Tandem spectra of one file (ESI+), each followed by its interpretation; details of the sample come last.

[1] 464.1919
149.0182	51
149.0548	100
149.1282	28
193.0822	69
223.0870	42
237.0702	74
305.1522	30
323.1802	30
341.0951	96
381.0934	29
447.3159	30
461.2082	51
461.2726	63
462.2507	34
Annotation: The ion is C23H30NO9+. A better scan would help confirm this. Much of the strong signal is not assigned to this ion. Eluted at 3.7 min.

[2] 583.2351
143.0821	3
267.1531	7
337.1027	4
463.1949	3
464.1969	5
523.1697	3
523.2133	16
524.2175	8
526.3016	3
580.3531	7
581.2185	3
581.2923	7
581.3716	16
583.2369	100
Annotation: Ion formula probably C26H40NaO13+. A better scan would help confirm this. Eluted at 3.6 min.

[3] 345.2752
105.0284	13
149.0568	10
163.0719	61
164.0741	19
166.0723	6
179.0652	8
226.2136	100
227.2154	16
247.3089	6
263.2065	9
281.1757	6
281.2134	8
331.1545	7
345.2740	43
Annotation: Likely CCCCCCCCCCCC(=O)NCCN(CCO)CC(=O)O or a close isomer (C18H36N2O4, [M+H]+). (p = 0.71). Eluted at 3.6 min.
Peak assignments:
345.2740 C18H37N2O4+ precursor
226.2136 C14H28NO+
163.0719 C5H11N2O4+
105.0284 C2H5N2O3+
Candidates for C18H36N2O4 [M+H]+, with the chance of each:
0.71 CCCCCCCCCCCC(=O)NCCN(CCO)CC(=O)O
0.29 something else

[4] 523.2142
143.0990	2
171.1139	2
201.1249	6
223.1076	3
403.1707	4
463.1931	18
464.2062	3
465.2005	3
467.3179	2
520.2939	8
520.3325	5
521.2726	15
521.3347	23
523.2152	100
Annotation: Ion formula probably C24H36NaO11+. A better scan would help confirm this. Eluted at 3.6 min.

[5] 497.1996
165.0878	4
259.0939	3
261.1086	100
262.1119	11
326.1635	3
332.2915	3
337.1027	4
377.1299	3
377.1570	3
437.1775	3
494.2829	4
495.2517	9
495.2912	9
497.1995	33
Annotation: Ion formula probably C22H34NaO11+. A better scan would help confirm this. (p = 0.73). Eluted at 3.5 min.

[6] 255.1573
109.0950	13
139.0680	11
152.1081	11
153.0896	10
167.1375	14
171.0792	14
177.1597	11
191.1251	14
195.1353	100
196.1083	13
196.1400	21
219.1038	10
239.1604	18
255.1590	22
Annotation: The ion is C12H24NaO4+. A better scan would help confirm this. (p = 0.91). Eluted at 3.6 min.
Peak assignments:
195.1353 C10H20NaO2+ (C2H4O2 lost)
191.1251 C9H19O4+ (C3H5Na lost)

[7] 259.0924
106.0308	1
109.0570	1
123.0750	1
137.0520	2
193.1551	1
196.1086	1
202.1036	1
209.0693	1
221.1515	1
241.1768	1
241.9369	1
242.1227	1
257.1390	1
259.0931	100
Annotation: Ion formula probably C13H16NaO4+. A better scan would help confirm this. Eluted at 3.5 min.

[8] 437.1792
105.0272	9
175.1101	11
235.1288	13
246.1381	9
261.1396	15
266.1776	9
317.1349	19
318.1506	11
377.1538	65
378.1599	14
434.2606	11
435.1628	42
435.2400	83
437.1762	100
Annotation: Ion formula probably C20H30NaO9+. A better scan would help confirm this. Eluted at 3.5 min.

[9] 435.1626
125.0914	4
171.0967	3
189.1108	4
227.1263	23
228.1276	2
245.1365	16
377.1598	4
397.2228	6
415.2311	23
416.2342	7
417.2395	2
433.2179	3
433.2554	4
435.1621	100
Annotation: Ion formula probably C20H28NaO9+. A better scan would help confirm this. (p = 0.75). Eluted at 3.5 min.
Peak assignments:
435.1621 C20H28NaO9+ precursor
377.1598 C20H25O7+ (H3NaO2 lost)
189.1108 C9H17O4+
171.0967 C7H16NaO3+
125.0914 C6H14NaO+

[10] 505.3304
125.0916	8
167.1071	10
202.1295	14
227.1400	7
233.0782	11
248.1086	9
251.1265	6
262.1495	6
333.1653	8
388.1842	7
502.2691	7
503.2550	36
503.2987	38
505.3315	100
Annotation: Ion formula probably C24H50NaO9+. Another ion of the same compound would help confirm this. Eluted at 3.6 min.

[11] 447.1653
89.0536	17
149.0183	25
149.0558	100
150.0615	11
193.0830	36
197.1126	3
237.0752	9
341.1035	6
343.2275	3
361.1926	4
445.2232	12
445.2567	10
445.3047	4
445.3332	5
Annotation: Ion formula probably C23H27O9+. A better scan would help confirm this. Much of the strong signal is not assigned to this ion. Eluted at 3.7 min.

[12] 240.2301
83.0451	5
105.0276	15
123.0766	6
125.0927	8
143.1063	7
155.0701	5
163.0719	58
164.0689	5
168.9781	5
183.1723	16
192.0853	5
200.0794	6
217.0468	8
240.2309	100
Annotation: Ion formula probably C15H30NO+. May be an in-source fragment. Eluted at 3.7 min.

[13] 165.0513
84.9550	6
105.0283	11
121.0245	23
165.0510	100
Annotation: C7H10NaO3+; most likely C7H10O3 as [M+Na]+. No structure assigned. A better scan would help confirm this. (p = 0.71). Eluted at 3.7 min.
Peak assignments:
165.0510 C7H10NaO3+ precursor
121.0245 C5H6NaO2+ (C2H4O lost)

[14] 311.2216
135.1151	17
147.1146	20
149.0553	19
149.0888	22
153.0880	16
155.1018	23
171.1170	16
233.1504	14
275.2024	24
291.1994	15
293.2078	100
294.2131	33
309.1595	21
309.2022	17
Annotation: Ion formula probably C18H31O4+. Eluted at 3.6 min.

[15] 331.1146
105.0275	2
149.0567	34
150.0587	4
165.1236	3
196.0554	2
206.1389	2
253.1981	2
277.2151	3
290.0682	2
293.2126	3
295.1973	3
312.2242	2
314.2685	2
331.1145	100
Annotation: Ion formula probably C16H20NaO6+. (p = 0.54). Eluted at 3.5 min.
Peak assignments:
331.1145 C16H20NaO6+ precursor
149.0567 C7H10NaO2+

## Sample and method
Organism or sample type: Homo sapiens
Instrument: maXis
Study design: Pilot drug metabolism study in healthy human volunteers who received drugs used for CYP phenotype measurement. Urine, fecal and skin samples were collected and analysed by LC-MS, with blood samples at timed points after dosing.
Clinical group: healthy
Material: skin
Study: DrugMetabolism
